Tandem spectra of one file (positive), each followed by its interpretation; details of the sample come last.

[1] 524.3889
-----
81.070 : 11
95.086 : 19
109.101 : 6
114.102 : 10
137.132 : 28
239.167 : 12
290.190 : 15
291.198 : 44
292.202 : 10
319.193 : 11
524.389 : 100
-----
Small ions: 114.102 C5H12N3+, 109.101 C8H13+, 95.086 C7H11+, 81.070 C6H9+. Formula: undetermined. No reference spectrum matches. It comes off at 792 s.

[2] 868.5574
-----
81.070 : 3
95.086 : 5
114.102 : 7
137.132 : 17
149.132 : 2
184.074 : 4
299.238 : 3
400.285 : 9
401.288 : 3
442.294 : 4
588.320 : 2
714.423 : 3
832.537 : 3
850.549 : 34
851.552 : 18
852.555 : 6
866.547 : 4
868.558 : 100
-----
Neutral losses: H2O to 850.549. Small ions: 149.132 C11H17+, 95.086 C7H11+, 81.070 C6H9+. Formula: undetermined. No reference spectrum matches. It comes off at 792 s.

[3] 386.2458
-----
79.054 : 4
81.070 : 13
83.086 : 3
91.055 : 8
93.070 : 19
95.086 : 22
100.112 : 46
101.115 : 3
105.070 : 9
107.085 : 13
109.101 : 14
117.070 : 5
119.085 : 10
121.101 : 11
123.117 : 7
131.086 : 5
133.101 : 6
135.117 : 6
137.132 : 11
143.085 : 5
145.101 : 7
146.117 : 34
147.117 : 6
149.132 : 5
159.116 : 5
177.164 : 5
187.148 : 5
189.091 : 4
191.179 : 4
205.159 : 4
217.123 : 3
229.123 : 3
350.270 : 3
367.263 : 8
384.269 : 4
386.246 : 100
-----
Small ions: 149.132 C11H17+, 147.117 C11H15+, 145.101 C11H13+, 143.085 C11H11+, 135.117 C10H15+, 133.101 C10H13+, 131.086 C10H11+, 119.085 C9H11+, 117.070 C9H9+, 109.101 C8H13+, 107.085 C8H11+, 105.070 C8H9+, 100.112 C6H14N+, 95.086 C7H11+, 93.070 C7H9+, 91.055 C7H7+, 83.086 C6H11+, 81.070 C6H9+, 79.054 C6H7+. Often a marker: 91.055 (benzyl or tropylium); isomers are possible. Tentative formulas, best first: C20H37NO4P+ 0.10. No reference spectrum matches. It comes off at 783 s.

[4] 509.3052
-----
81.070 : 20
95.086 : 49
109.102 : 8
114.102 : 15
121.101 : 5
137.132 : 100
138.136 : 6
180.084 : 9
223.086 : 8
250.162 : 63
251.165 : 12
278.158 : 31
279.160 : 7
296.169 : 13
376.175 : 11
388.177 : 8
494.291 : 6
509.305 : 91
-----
Small ions: 109.102 C8H13+, 95.086 C7H11+, 81.070 C6H9+. Formula: undetermined. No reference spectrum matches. It comes off at 790 s.

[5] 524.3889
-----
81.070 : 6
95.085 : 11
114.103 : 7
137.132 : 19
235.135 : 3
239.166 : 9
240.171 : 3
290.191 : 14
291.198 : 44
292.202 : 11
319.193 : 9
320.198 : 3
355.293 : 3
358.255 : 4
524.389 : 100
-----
Small ions: 95.085 C7H11+, 81.070 C6H9+. Formula: undetermined. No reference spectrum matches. It comes off at 790 s.

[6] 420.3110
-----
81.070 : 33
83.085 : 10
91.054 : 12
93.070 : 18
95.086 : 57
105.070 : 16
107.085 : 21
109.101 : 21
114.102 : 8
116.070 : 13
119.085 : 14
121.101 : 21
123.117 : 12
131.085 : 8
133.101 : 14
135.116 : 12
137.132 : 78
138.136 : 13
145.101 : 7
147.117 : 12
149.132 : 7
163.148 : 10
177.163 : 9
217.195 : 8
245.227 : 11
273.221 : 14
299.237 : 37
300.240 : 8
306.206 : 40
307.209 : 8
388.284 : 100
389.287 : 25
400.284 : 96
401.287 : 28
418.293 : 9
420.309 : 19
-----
C25H42NO4+; most likely C25H41NO4 as [M+H]+. No structure assigned. It comes off at 787 s.
Assigned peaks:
81.070 C6H9+
83.085 C6H11+
91.054 C7H7+
93.070 C7H9+
95.086 C7H11+
105.070 C8H9+
107.085 C8H11+
109.101 C8H13+
116.070 C5H10NO2+
119.085 C9H11+
131.085 C10H11+
133.101 C10H13+
135.116 C10H15+
145.101 C11H13+
147.117 C11H15+
149.132 C11H17+
163.148 C12H19+
177.163 C13H21+
217.195 C16H25+
245.227 C18H29+ loss of C7H13NO4
273.221 C19H29O+ loss of C6H13NO3
299.237 C21H31O+ loss of C4H11NO3
306.206 C18H28NO3+ loss of C7H14O
388.284 C24H38NO3+ loss of CH4O
420.309 precursor

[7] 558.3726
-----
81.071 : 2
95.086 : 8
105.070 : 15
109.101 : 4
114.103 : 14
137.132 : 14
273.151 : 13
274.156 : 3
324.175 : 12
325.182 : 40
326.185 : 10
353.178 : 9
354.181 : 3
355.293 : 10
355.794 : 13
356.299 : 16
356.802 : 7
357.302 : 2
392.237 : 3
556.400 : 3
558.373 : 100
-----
Neutral losses: C8H13NO5 to 355.293. Small ions: 105.070 C8H9+, 95.086 C7H11+, 81.071 C6H9+. Formula: undetermined. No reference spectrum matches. It comes off at 788 s.

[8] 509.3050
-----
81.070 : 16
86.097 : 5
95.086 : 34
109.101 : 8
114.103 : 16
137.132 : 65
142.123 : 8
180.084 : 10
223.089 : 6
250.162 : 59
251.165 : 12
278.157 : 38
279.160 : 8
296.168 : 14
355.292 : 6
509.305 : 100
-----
Small ions: 109.101 C8H13+, 95.086 C7H11+, 86.097 C5H12N+, 81.070 C6H9+. Tentative formulas, best first: C27H45N2O5S+ 0.16. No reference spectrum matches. It comes off at 792 s.

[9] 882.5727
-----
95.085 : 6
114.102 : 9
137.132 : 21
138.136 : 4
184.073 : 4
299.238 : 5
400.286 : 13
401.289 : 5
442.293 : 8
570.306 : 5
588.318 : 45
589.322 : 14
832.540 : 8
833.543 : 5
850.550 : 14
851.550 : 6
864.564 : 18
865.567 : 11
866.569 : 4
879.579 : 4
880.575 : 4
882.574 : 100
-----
Neutral losses: H2O to 864.564, CH4O to 850.550. Small ions: 95.085 C7H11+. Formula: undetermined. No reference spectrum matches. It comes off at 790 s.

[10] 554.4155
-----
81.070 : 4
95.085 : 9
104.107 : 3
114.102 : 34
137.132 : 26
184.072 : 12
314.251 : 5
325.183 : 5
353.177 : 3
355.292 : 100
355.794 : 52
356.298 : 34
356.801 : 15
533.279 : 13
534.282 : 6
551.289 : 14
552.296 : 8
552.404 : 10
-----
Small ions: 95.085 C7H11+. Formula: undetermined. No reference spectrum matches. It comes off at 788 s.

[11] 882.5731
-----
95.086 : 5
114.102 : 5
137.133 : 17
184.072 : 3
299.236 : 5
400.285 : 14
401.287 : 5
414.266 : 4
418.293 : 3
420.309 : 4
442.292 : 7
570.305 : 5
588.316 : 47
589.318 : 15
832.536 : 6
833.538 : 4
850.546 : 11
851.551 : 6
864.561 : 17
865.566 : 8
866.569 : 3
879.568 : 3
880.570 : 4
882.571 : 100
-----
Neutral losses: H2O to 864.561, CH4O to 850.546. Small ions: 95.086 C7H11+. Formula: undetermined. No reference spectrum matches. It comes off at 788 s.

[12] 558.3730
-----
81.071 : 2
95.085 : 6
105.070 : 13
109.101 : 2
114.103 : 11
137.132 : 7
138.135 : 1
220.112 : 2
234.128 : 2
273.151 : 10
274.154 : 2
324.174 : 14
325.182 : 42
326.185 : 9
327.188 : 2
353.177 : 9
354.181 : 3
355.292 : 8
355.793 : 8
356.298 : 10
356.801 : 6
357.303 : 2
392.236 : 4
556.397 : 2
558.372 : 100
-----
Neutral losses: C8H13NO5 to 355.292. Small ions: 105.070 C8H9+, 95.085 C7H11+. Formula: undetermined. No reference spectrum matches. It comes off at 787 s.

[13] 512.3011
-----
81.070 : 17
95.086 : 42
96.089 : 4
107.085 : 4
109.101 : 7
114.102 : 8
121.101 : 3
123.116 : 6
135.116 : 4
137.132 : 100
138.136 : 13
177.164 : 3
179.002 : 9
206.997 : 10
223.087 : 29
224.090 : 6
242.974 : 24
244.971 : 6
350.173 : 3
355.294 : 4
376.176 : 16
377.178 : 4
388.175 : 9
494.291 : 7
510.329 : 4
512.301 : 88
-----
Small ions: 109.101 C8H13+, 95.086 C7H11+, 81.070 C6H9+. Formula: undetermined. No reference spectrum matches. It comes off at 783 s.

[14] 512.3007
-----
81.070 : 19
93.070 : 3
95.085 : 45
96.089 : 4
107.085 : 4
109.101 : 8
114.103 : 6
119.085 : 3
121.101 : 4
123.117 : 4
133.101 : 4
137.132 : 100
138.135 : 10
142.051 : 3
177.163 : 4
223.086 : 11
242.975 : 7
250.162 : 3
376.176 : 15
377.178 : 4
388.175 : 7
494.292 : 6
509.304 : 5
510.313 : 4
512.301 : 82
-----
Small ions: 109.101 C8H13+, 95.085 C7H11+, 81.070 C6H9+. Formula: undetermined. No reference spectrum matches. It comes off at 787 s.

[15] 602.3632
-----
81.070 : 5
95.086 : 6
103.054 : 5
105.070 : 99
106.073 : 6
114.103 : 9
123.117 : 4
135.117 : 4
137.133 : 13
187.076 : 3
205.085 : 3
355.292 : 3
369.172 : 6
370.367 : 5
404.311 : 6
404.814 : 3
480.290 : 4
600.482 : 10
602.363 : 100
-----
Small ions: 105.070 C8H9+, 103.054 C8H7+, 95.086 C7H11+, 81.070 C6H9+. Formula: undetermined. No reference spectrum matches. It comes off at 784 s.

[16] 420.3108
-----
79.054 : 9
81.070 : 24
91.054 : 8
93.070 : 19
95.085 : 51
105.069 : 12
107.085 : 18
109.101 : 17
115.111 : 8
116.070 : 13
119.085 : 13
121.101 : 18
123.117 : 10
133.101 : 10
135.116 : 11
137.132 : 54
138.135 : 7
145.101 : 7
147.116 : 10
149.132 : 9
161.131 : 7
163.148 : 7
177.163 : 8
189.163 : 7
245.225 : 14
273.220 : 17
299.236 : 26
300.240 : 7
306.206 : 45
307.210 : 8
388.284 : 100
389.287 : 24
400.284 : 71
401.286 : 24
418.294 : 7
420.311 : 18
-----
C25H42NO4+; most likely C25H41NO4 as [M+H]+. No structure assigned. It comes off at 786 s.
Assigned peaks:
79.054 C6H7+
81.070 C6H9+
91.054 C7H7+
93.070 C7H9+
95.085 C7H11+
105.069 C8H9+
107.085 C8H11+
109.101 C8H13+
115.111 C7H15O+
116.070 C5H10NO2+
119.085 C9H11+
133.101 C10H13+
135.116 C10H15+
145.101 C11H13+
147.116 C11H15+
149.132 C11H17+
163.148 C12H19+
177.163 C13H21+
189.163 C14H21+
245.225 C18H29+ loss of C7H13NO4
273.220 C19H29O+ loss of C6H13NO3
299.236 C21H31O+ loss of C4H11NO3
306.206 C18H28NO3+ loss of C7H14O
388.284 C24H38NO3+ loss of CH4O
420.311 precursor

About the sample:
Organism: Dictyonella (sponge)
Extract: dichloromethane-methanol (1:1)
Material: frozen sponge tissue
Method: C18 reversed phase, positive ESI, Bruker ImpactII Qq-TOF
Setting: Solomon Islands
Study: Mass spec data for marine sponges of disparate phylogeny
